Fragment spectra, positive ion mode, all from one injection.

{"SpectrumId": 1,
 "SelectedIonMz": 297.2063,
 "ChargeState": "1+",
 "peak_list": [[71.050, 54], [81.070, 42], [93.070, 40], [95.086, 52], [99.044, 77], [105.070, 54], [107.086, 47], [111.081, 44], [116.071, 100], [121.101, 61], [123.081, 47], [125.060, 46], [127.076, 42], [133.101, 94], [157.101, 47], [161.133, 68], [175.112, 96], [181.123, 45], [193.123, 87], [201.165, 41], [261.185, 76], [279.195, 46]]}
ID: Ion C17H29O4+, likely [M+H]+ of C17H28O4; structure open. Estimated probability 0.76. Observed at 3.2 min.
Peak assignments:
- 71.050 = C4H7O+
- 81.070 = C6H9+
- 93.070 = C7H9+
- 95.086 = C7H11+
- 99.044 = C5H7O2+
- 105.070 = C8H9+
- 107.086 = C8H11+
- 111.081 = C7H11O+
- 121.101 = C9H13+
- 123.081 = C8H11O+
- 125.060 = C7H9O2+
- 127.076 = C7H11O2+
- 133.101 = C10H13+
- 157.101 = C12H13+
- 161.133 = C12H17+
- 181.123 = C11H17O2+
- 193.123 = C12H17O2+
- 201.165 = C15H21+ (loss of C2H8O4)
- 261.185 = C17H25O2+ (loss of 2 H2O)
Candidates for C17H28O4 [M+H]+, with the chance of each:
- Albocycline K3, CC1=CC=CC(C)(O)CCC(=O)OC(C)C(C)CCC1O, p=11%
- 2,3-dihydrocineromycin B, CC1=CCCC(C)C(C)OC(=O)CCC(C)(O)C=CC1O, p=7%
- something else, p=82%

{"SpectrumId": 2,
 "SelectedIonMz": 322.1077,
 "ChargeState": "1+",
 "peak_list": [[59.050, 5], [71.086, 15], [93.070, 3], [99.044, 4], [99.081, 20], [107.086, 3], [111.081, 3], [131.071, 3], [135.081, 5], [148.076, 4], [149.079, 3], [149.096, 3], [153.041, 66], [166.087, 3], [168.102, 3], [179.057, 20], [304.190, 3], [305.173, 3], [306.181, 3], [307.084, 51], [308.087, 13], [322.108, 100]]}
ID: Low-mass fragments fit 135.081 C9H11O+, 107.086 C8H11+, 99.081 C6H11O+, 99.044 C5H7O2+, 71.086 C5H11+, 59.050 C3H7O+. Observed at 3.2 min.

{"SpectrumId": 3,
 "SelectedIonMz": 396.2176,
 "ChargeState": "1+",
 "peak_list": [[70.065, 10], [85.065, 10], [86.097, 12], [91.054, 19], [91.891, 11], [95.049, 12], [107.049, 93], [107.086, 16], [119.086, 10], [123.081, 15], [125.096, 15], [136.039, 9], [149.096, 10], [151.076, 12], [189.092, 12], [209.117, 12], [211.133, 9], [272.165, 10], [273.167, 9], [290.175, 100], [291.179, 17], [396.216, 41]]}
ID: Tentative composition C24H30NO4+. Estimated probability 0.59. Observed at 3.1 min.
Peak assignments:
- 70.065 = C4H8N+
- 85.065 = C5H9O+
- 86.097 = C5H12N+
- 91.054 = C7H7+
- 95.049 = C6H7O+
- 107.049 = C7H7O+
- 107.086 = C8H11+
- 119.086 = C9H11+
- 123.081 = C8H11O+
- 125.096 = C8H13O+
- 136.039 = C7H6NO2+
- 149.096 = C10H13O+
- 151.076 = C9H11O2+
- 189.092 = C12H13O2+
- 209.117 = C12H17O3+
- 211.133 = C12H19O3+
- 272.165 = C17H22NO2+
- 290.175 = C17H24NO3+
- 396.216 = precursor

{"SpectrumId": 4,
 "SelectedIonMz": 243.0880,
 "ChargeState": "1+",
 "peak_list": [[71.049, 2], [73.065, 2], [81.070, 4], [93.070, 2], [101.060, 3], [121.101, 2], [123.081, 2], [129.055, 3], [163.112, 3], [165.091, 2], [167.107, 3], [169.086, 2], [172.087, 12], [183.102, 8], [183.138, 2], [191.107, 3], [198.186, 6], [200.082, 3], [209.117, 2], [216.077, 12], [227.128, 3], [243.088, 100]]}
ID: Tentatively lumichrome, Cc1cc2nc3[nH]c(=O)[nH]c(=O)c3nc2cc1C (C12H10N4O2, [M+H]+). Observed at 3.0 min.

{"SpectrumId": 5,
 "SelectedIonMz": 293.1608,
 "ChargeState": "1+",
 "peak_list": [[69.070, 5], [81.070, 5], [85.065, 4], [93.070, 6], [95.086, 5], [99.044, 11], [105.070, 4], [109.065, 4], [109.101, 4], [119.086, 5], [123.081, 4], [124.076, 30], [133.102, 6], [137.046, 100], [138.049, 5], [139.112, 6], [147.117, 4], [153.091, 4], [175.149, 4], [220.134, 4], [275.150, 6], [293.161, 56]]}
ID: Formula candidates: C14H21N4O3+ (96% of fragment height). Top candidate: [M+H]+ of C14H20N4O3. Under C14H21N4O3+: main product ions: 275.150 C14H19N4O2+, 220.134 C13H18NO2+, 147.117 C11H15+, 139.112 C9H15O+, 137.046 C5H5N4O+, 133.102 C10H13+, 124.076 C7H10NO+, 123.081 C8H11O+, 119.086 C9H11+, 109.065 C7H9O+, 99.044 C5H7O2+, 95.086 C7H11+, 93.070 C7H9+, 81.070 C6H9+, 69.070 C5H9+. Observed at 3.2 min.

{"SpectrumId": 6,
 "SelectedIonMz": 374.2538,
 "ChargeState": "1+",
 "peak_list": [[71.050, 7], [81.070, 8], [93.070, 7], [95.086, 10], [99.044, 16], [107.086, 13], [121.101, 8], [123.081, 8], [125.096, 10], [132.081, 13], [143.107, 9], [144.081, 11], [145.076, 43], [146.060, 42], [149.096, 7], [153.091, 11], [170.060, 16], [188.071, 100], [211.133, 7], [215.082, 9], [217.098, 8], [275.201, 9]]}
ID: Tentative composition C19H36NO6+. A better scan would help confirm this. Estimated probability 0.81. Observed at 3.3 min.
Peak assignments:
- 71.050 = C4H7O+
- 81.070 = C6H9+
- 93.070 = C7H9+
- 95.086 = C7H11+
- 99.044 = C5H7O2+
- 107.086 = C8H11+
- 121.101 = C9H13+
- 123.081 = C8H11O+
- 125.096 = C8H13O+
- 132.081 = C9H10N+
- 143.107 = C8H15O2+
- 144.081 = C10H10N+
- 146.060 = C9H8NO+
- 149.096 = C10H13O+
- 153.091 = C9H13O2+
- 170.060 = C11H8NO+
- 188.071 = C11H10NO2+
- 211.133 = C12H19O3+
- 275.201 = C18H27O2+ (loss of CH9NO4)

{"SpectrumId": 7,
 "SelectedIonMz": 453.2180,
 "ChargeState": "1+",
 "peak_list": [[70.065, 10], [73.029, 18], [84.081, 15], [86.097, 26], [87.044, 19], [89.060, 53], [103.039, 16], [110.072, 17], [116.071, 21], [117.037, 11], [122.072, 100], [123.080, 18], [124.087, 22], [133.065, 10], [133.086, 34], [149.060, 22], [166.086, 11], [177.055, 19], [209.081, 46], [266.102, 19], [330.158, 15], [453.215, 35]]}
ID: Low-mass fragments fit 133.086 C6H13O3+, 124.087 C6H10N3+, 122.072 C6H8N3+, 116.071 C5H10NO2+, 110.072 C5H8N3+, 103.039 C4H7O3+, 89.060 C4H9O2+, 87.044 C4H7O2+, 86.097 C5H12N+, 84.081 C5H10N+, 73.029 C3H5O2+, 70.065 C4H8N+. Observed at 3.1 min.

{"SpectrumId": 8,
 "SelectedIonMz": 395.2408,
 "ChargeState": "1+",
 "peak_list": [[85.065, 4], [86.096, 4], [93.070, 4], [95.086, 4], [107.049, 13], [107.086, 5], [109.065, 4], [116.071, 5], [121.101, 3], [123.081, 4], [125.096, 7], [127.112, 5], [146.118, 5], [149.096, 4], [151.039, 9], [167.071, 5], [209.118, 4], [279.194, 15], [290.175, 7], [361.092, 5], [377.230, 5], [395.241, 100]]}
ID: Neutral losses: H2O to 377.230. Low-mass fragments fit 167.071 C9H11O3+, 149.096 C10H13O+, 146.118 C7H16NO2+, 127.112 C8H15O+, 125.096 C8H13O+, 123.081 C8H11O+, 121.101 C9H13+, 116.071 C5H10NO2+, 109.065 C7H9O+, 107.086 C8H11+, 107.049 C7H7O+, 95.086 C7H11+, 93.070 C7H9+, 86.096 C5H12N+, 85.065 C5H9O+. Observed at 3.2 min.

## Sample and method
Organism or sample type: Homo sapiens
MS platform: Q Exactive
Study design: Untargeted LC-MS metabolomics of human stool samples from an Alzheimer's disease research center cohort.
Material: stool
Title: U19 Stanford ADRC Samples
